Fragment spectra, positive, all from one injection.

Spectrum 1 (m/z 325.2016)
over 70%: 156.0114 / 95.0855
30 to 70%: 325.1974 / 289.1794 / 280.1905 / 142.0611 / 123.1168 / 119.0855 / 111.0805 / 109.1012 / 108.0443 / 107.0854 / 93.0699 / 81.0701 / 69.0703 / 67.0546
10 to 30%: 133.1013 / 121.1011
Losses from the precursor: 2 H2O to 289.1794. By mass alone: 123.1168 C9H15+, 119.0855 C9H11+, 109.1012 C8H13+, 107.0854 C8H11+, 95.0855 C7H11+, 93.0699 C7H9+, 81.0701 C6H9+, 69.0703 C5H9+, 67.0546 C5H7+. No confident formula. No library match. RT 3.5 min.

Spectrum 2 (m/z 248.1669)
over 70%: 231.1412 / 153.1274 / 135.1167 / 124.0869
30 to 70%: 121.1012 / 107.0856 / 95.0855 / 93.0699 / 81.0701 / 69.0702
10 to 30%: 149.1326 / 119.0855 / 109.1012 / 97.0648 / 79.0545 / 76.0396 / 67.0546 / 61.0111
Best ion formula, uncertain: C12H26NO2S+. Another ion of the same compound would help confirm this. RT 3.6 min.
Fragment ions: m/z 61.0111 C2H5S+ | m/z 67.0546 C5H7+ | m/z 69.0702 C5H9+ | m/z 79.0545 C6H7+ | m/z 81.0701 C6H9+ | m/z 93.0699 C7H9+ | m/z 95.0855 C7H11+ | m/z 97.0648 C6H9O+ | m/z 107.0856 C8H11+ | m/z 109.1012 C8H13+ | m/z 119.0855 C9H11+ | m/z 135.1167 C10H15+ | m/z 149.1326 C11H17+ | m/z 153.1274 C10H17O+ | m/z 231.1412 C12H23O2S+

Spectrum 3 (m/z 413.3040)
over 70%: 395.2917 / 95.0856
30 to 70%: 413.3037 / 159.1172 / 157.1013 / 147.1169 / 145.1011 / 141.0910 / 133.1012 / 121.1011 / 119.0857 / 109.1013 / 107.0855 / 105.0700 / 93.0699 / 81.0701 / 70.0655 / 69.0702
By mass alone: 159.1172 C12H15+, 157.1013 C12H13+, 145.1011 C11H13+, 119.0857 C9H11+, 109.1013 C8H13+, 107.0855 C8H11+, 105.0700 C8H9+, 95.0856 C7H11+, 93.0699 C7H9+, 81.0701 C6H9+, 70.0655 C4H8N+, 69.0702 C5H9+. No confident formula. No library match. RT 3.6 min.

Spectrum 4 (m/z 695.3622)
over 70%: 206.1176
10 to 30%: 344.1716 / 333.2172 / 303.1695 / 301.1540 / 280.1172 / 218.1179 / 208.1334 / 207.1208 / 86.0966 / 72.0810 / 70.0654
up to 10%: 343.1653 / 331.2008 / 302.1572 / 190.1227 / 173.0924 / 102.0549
By mass alone: 86.0966 C5H12N+, 72.0810 C4H10N+, 70.0654 C4H8N+. No confident formula. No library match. RT 3.6 min.

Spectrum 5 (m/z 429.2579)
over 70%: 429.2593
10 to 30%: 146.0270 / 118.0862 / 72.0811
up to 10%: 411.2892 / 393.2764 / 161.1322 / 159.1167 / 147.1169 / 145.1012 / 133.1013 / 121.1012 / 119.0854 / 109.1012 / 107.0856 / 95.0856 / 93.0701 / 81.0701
By mass alone: 161.1322 C12H17+, 159.1167 C12H15+, 145.1012 C11H13+, 119.0854 C9H11+, 118.0862 C5H12NO2+, 109.1012 C8H13+, 107.0856 C8H11+, 95.0856 C7H11+, 93.0701 C7H9+, 81.0701 C6H9+, 72.0811 C4H10N+. No confident formula. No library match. RT 3.6 min.

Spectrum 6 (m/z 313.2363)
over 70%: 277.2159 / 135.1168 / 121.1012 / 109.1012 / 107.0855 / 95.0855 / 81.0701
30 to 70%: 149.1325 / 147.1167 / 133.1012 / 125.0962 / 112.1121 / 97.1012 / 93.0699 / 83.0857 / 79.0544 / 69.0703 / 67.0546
A weak lead: FA 18:1;O3, C18H34O5, [M+H-H2O]+. RT 3.6 min.
Fragment ions: m/z 67.0546 C5H7+ | m/z 69.0703 C5H9+ | m/z 79.0544 C6H7+ | m/z 81.0701 C6H9+ | m/z 83.0857 C6H11+ | m/z 93.0699 C7H9+ | m/z 95.0855 C7H11+ | m/z 97.1012 C7H13+ | m/z 107.0855 C8H11+ | m/z 109.1012 C8H13+ | m/z 125.0962 C8H13O+ | m/z 135.1168 C10H15+ | m/z 149.1325 C11H17+ | m/z 277.2159 C18H29O2+

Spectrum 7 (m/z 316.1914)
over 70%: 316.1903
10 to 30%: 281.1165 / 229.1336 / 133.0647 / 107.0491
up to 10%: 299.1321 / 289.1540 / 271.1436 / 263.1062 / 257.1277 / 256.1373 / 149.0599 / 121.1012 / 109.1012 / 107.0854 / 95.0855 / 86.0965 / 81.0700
By mass alone: 109.1012 C8H13+, 107.0854 C8H11+, 95.0855 C7H11+, 86.0965 C5H12N+, 81.0700 C6H9+. No confident formula. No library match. RT 3.6 min.

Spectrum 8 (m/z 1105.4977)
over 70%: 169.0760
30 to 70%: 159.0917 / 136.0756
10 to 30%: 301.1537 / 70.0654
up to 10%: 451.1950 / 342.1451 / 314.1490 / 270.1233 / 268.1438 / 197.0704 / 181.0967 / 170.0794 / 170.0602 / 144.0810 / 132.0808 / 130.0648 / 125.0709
By mass alone: 159.0917 C10H11N2+, 144.0810 C10H10N+, 130.0648 C9H8N+, 70.0654 C4H8N+. No confident formula. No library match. RT 3.7 min.

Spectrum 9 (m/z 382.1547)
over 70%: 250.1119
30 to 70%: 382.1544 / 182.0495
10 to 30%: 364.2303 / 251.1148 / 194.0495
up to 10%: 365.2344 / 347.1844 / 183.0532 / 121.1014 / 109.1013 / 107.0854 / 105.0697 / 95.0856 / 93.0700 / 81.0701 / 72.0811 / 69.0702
Likely CSc1nc(NCC=C(C)C)c2ncn(C3OC(CO)C(O)C3O)c2n1 (C16H23N5O4S, [M+H]+). Likely class: Purine nucleosides. RT 3.7 min.
Chance of each structure for C16H23N5O4S [M+H]+: CSc1nc(NCC=C(C)C)c2ncn(C3OC(CO)C(O)C3O)c2n1 (0.73) | something else (0.27)
Fragment ions: m/z 69.0702 C5H9+ (*CC=C(C)C) | m/z 182.0495 C6H8N5S+ | m/z 250.1119 C11H16N5S+ (*n1cnc2c(NCC=C(C)C)nc(SC)nc21) | m/z 382.1544 precursor

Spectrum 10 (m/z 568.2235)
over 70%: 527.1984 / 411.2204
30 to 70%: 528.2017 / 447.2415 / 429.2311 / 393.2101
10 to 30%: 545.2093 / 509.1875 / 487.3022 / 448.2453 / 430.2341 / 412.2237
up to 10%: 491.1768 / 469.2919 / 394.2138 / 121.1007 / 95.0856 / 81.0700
By mass alone: 95.0856 C7H11+, 81.0700 C6H9+. No confident formula. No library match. RT 3.7 min.

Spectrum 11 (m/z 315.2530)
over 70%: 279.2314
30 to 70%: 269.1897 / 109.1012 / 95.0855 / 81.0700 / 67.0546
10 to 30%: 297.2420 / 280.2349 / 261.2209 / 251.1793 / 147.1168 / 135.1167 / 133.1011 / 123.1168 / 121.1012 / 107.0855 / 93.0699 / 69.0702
Losses from the precursor: H2O to 297.2420, 2 H2O to 279.2314, 3 H2O to 261.2209. By mass alone: 123.1168 C9H15+, 109.1012 C8H13+, 107.0855 C8H11+, 95.0855 C7H11+, 93.0699 C7H9+, 81.0700 C6H9+, 69.0702 C5H9+, 67.0546 C5H7+. No confident formula. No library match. RT 3.8 min.

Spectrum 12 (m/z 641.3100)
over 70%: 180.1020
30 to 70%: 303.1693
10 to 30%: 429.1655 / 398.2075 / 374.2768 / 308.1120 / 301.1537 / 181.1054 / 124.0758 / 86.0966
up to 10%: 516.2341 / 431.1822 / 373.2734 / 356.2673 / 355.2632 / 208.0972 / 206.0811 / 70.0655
By mass alone: 86.0966 C5H12N+, 70.0655 C4H8N+. No confident formula. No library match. RT 3.8 min.

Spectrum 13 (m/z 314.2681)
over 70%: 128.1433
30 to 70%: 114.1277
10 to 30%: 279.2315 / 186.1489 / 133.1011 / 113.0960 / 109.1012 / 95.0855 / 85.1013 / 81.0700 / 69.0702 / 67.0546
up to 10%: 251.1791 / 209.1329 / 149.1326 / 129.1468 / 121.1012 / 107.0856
Best ion formula, uncertain: C18H36NO3+. RT 3.9 min.
Fragment ions: m/z 67.0546 C5H7+ | m/z 69.0702 C5H9+ | m/z 81.0700 C6H9+ | m/z 85.1013 C6H13+ | m/z 95.0855 C7H11+ | m/z 107.0856 C8H11+ | m/z 109.1012 C8H13+ | m/z 113.0960 C7H13O+ | m/z 114.1277 C7H16N+ | m/z 128.1433 C8H18N+ | m/z 149.1326 C11H17+ | m/z 186.1489 C10H20NO2+ | m/z 279.2315 C18H31O2+

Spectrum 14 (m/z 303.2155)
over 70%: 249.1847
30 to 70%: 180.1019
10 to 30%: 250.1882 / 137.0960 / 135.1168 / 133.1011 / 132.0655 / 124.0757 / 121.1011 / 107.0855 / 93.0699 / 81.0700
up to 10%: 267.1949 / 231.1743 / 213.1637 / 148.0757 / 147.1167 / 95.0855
Best ion formula, uncertain: C16H31O5+. Another ion of the same compound would help confirm this. RT 3.9 min.
Fragment ions: m/z 81.0700 C6H9+ | m/z 93.0699 C7H9+ | m/z 95.0855 C7H11+ | m/z 107.0855 C8H11+ | m/z 135.1168 C10H15+ | m/z 137.0960 C9H13O+ | m/z 213.1637 C16H21+ | m/z 231.1743 C16H23O+ | m/z 249.1847 C16H25O2+ | m/z 267.1949 C16H27O3+

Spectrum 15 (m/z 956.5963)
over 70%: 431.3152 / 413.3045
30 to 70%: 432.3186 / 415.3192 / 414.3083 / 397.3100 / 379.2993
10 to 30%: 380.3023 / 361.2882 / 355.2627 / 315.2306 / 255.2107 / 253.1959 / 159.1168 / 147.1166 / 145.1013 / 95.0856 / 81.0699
By mass alone: 159.1168 C12H15+, 145.1013 C11H13+, 95.0856 C7H11+, 81.0699 C6H9+. No confident formula. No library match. RT 3.9 min.

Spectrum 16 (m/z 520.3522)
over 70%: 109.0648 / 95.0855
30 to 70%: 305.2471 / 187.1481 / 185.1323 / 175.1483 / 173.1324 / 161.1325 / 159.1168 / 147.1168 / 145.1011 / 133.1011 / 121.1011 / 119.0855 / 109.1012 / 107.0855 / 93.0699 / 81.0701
By mass alone: 173.1324 C13H17+, 161.1325 C12H17+, 159.1168 C12H15+, 145.1011 C11H13+, 119.0855 C9H11+, 109.1012 C8H13+, 107.0855 C8H11+, 95.0855 C7H11+, 93.0699 C7H9+, 81.0701 C6H9+. Candidate ion formulas, none certain: C30H51NO4P+, score 0.08. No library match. RT 4.0 min.

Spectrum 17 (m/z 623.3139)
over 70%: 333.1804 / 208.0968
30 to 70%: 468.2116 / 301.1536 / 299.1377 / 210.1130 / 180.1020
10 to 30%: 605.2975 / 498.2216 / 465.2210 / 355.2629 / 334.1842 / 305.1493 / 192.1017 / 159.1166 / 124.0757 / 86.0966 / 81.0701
By mass alone: 159.1166 C12H15+, 86.0966 C5H12N+, 81.0701 C6H9+. No confident formula. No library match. RT 4.0 min.

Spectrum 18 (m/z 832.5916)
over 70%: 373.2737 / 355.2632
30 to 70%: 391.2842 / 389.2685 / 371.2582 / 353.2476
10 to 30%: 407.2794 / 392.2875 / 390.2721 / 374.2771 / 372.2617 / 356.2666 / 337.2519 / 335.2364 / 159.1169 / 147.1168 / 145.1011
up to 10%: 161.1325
By mass alone: 161.1325 C12H17+, 159.1169 C12H15+, 145.1011 C11H13+. No confident formula. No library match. RT 4.0 min.

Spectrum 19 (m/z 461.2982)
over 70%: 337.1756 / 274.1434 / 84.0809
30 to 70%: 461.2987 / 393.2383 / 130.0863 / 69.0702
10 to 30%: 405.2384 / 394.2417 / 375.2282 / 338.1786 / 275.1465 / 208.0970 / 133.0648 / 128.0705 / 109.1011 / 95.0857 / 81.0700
C26H41N2O5+; most likely C26H40N2O5 as [M+H]+. No structure assigned. RT 4.1 min.
Fragment ions: m/z 69.0702 C5H9+ | m/z 81.0700 C6H9+ | m/z 84.0809 C5H10N+ | m/z 95.0857 C7H11+ | m/z 109.1011 C8H13+ | m/z 128.0705 C6H10NO2+ | m/z 130.0863 C6H12NO2+ | m/z 133.0648 C9H9O+ | m/z 208.0970 C11H14NO3+ | m/z 274.1434 C16H20NO3+ | m/z 337.1756 C17H25N2O5+ | m/z 375.2282 C21H31N2O4+ | m/z 393.2383 C21H33N2O5+ | m/z 405.2384 C22H33N2O5+ | m/z 461.2987 precursor

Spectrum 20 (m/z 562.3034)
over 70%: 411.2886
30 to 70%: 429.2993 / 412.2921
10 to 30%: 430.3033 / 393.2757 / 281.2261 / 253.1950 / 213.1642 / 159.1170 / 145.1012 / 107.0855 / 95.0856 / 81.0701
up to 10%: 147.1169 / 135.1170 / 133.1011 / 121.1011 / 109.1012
Ion formula C27H48NO9S+; adduct and structure open. RT 4.1 min.

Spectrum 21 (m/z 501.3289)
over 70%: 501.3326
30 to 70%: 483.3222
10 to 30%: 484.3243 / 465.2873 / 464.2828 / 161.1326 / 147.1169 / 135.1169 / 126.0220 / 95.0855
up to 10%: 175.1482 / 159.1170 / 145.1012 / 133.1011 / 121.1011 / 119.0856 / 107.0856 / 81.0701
By mass alone: 161.1326 C12H17+, 159.1170 C12H15+, 145.1012 C11H13+, 135.1169 C10H15+, 119.0856 C9H11+, 107.0856 C8H11+, 95.0855 C7H11+, 81.0701 C6H9+. Candidate ion formulas, none certain: C29H45N2O5+, score 0.11. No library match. RT 4.1 min.

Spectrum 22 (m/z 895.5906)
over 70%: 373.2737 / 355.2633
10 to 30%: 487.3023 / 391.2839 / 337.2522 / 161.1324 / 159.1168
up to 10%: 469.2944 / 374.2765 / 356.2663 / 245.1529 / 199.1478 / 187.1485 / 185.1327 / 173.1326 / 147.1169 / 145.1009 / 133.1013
By mass alone: 173.1326 C13H17+, 161.1324 C12H17+, 159.1168 C12H15+, 145.1009 C11H13+. No confident formula. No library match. RT 4.1 min.

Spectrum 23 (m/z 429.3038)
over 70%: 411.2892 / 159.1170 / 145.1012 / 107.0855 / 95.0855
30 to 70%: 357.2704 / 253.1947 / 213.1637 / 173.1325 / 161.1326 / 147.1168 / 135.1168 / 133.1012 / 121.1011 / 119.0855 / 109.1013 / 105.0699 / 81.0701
By mass alone: 173.1325 C13H17+, 161.1326 C12H17+, 159.1170 C12H15+, 145.1012 C11H13+, 135.1168 C10H15+, 119.0855 C9H11+, 109.1013 C8H13+, 107.0855 C8H11+, 105.0699 C8H9+, 95.0855 C7H11+, 81.0701 C6H9+. No confident formula. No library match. RT 4.1 min.

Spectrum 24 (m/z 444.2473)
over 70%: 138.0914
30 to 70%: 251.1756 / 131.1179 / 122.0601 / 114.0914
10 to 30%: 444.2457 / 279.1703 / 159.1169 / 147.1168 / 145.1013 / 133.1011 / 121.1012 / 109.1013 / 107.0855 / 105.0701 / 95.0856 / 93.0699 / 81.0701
By mass alone: 159.1169 C12H15+, 145.1013 C11H13+, 109.1013 C8H13+, 107.0855 C8H11+, 105.0701 C8H9+, 95.0856 C7H11+, 93.0699 C7H9+, 81.0701 C6H9+. Candidate ion formulas, none certain: C24H34N3O5+, score 0.09. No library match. RT 4.1 min.

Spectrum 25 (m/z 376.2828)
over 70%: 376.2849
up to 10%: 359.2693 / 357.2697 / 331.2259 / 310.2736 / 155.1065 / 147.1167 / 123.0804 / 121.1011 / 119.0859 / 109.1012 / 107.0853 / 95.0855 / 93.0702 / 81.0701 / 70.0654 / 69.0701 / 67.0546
Best ion formula, uncertain: C23H38NO3+. RT 4.1 min.
Fragment ions: m/z 67.0546 C5H7+ | m/z 69.0701 C5H9+ | m/z 70.0654 C4H8N+ | m/z 81.0701 C6H9+ | m/z 93.0702 C7H9+ | m/z 95.0855 C7H11+ | m/z 107.0853 C8H11+ | m/z 109.1012 C8H13+ | m/z 119.0859 C9H11+ | m/z 123.0804 C8H11O+ | m/z 155.1065 C9H15O2+ | m/z 310.2736 C19H36NO2+ | m/z 331.2259 C21H31O3+ | m/z 376.2849 precursor

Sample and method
Source: Mus musculus
MS platform: Q Exactive
Study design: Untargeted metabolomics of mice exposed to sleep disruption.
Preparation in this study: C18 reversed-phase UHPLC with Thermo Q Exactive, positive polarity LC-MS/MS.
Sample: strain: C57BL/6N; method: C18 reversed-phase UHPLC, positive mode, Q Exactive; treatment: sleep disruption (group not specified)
Study: ONR MouseStudy
